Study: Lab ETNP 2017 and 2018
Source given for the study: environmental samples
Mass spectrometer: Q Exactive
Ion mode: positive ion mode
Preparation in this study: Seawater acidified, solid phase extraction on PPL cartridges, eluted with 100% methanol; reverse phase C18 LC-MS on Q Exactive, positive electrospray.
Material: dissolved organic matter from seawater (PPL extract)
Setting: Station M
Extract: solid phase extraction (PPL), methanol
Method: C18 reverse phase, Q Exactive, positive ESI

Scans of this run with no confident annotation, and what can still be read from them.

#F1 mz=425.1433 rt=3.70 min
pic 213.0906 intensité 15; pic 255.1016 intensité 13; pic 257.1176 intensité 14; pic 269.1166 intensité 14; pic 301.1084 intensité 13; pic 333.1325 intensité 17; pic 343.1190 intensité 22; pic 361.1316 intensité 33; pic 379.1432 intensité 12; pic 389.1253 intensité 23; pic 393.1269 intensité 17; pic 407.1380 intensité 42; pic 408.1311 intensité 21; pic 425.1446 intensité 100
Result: Tentative composition C20H25O10+. This scan alone may not settle the call.

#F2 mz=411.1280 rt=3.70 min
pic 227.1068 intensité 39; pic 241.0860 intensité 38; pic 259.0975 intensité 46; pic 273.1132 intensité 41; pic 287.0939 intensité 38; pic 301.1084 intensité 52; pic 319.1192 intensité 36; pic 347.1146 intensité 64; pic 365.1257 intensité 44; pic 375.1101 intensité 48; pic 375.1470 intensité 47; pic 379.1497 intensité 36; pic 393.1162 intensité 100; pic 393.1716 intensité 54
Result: No confident match or formula.

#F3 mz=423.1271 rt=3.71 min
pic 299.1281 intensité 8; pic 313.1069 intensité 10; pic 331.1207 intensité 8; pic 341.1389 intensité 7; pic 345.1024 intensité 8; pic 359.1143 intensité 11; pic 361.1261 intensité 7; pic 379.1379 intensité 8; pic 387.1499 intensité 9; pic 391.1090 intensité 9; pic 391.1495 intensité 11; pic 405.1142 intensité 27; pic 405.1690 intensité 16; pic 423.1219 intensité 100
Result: Losses from the precursor: HCl to 387.1499, CO2 to 379.1379.

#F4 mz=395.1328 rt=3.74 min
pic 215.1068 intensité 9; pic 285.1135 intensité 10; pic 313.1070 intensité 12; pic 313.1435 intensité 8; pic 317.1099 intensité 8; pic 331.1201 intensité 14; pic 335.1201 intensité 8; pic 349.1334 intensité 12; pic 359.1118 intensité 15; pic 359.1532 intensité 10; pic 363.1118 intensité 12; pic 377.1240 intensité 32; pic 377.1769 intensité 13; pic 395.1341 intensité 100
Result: C19H23O9+; most likely C19H22O9 as [M+H]+. No structure assigned.

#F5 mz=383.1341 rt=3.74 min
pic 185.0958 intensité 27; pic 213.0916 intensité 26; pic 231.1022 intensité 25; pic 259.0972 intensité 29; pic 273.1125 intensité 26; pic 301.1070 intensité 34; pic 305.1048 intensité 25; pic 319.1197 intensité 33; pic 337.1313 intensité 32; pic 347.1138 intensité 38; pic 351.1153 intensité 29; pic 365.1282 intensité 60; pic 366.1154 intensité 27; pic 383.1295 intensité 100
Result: Losses from the precursor: 2 H2O to 347.1138.

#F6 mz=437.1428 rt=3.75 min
pic 109.0649 intensité 6 C7H9O+; pic 285.1129 intensité 7 C17H17O4+; pic 313.1088 intensité 7; pic 327.1231 intensité 7 C19H19O5+; pic 341.1021 intensité 7 C19H17O6+; pic 355.1162 intensité 7; pic 359.1174 intensité 7; pic 373.1310 intensité 8; pic 387.1120 intensité 7; pic 391.1424 intensité 11; pic 401.1249 intensité 10; pic 405.1274 intensité 11; pic 419.1339 intensité 28 C21H23O9+; pic 437.1443 intensité 100 C21H25O10+ (precursor)
Result: Tentative composition C21H25O10+. This scan alone may not settle the call. Estimated probability 0.66.

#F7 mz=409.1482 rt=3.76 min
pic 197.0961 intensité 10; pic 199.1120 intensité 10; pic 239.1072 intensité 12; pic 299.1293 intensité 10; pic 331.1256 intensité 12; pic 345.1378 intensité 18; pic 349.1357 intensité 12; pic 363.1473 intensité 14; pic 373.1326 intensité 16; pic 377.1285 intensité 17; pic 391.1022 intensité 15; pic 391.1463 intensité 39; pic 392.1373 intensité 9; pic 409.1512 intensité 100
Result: Composition C20H25O9+; not identified further. This scan alone may not settle the call.

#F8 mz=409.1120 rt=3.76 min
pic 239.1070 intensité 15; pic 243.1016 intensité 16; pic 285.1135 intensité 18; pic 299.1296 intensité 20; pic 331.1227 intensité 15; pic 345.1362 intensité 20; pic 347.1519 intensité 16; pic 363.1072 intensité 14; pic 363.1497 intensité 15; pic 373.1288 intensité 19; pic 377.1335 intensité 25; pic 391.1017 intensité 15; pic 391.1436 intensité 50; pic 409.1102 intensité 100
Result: Losses from the precursor: H2O to 391.1017, CH2O2 to 363.1072.
